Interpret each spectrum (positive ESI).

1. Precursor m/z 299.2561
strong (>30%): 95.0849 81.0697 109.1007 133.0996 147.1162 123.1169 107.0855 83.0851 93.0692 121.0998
Tentative composition C18H35O3+. This scan alone may not settle the call. RT 6.0 min.
Structure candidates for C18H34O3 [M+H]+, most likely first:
- 9-Oxooctadecanoic acid, CCCCCCCCCC(=O)CCCCCCCC(=O)O: 0.25
- 10-Oxooctadecanoic acid, CCCCCCCCC(=O)CCCCCCCCC(=O)O: 0.03
- other: 0.72

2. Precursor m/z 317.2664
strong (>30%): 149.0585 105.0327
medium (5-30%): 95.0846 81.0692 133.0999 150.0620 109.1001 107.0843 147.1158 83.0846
Tentative composition C18H37O4+. This scan alone may not settle the call. RT 6.2 min.

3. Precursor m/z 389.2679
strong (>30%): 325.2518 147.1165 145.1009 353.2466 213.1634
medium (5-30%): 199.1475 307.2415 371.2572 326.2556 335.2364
[M+H]+ of C24H36O4; best candidate, uncertain: 3,12-Diketocholanic acid, CC(CCC(=O)O)C1CCC2C3CCC4CC(=O)CCC4(C)C3CC(=O)C12C. This scan alone may not settle the call. RT 5.7 min.
Structure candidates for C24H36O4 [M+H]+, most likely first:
- 3,12-Diketocholanic acid, CC(CCC(=O)O)C1CCC2C3CCC4CC(=O)CCC4(C)C3CC(=O)C12C: 0.61
- 7,12-Dioxo-5beta-cholan-24-oic acid, CC(CCC(=O)O)C1CCC2C3C(=O)CC4CCCCC4(C)C3CC(=O)C12C: 0.03
- other: 0.36

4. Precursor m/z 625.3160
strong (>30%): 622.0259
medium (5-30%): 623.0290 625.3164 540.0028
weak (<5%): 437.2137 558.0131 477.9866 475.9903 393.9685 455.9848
Tentative composition C30H50NaO12+. This scan alone may not settle the call. Some main peaks are unassigned, so the spectrum may be mixed. RT 5.8 min.

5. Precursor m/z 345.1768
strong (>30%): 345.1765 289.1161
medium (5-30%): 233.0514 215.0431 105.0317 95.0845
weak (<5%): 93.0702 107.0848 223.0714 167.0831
C15H31NaO5P+; most likely C15H31O5P as [M+Na]+. No structure assigned. RT 6.4 min.
Structure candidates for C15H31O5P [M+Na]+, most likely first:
- butyl 3-dibutoxyphosphorylpropanoate, CCCCOC(=O)CCP(=O)(OCCCC)OCCCC: 0.46
- butyl 2-dibutoxyphosphorylpropanoate, CCCCOC(=O)C(C)P(=O)(OCCCC)OCCCC: 0.07
- other: 0.47

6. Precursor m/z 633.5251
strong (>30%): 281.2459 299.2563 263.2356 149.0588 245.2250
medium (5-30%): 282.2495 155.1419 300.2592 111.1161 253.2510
Tentative composition C36H73O8+. This scan alone may not settle the call. RT 6.0 min.

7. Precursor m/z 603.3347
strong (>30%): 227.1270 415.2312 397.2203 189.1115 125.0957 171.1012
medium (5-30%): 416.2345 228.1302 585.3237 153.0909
Tentative composition C30H51O12+. RT 5.8 min.

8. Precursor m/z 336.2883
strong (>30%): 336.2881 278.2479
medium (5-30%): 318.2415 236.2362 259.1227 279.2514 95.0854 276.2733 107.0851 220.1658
Tentative composition C21H38NO2+. RT 5.7 min.
Structure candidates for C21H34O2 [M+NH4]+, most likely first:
- 3alpha-hydroxy-5alpha-pregnan-20-one, CC(=O)C1CCC2C3CCC4CC(O)CCC4(C)C3CCC12C: 0.07
- Methasterone, CC1CC2(C)C(CCC3C2CCC2(C)C3CCC2(C)O)CC1=O: 0.05
- other: 0.88

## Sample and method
Source: Homo sapiens
Mass spectrometer: impact
Material: Stool
Method: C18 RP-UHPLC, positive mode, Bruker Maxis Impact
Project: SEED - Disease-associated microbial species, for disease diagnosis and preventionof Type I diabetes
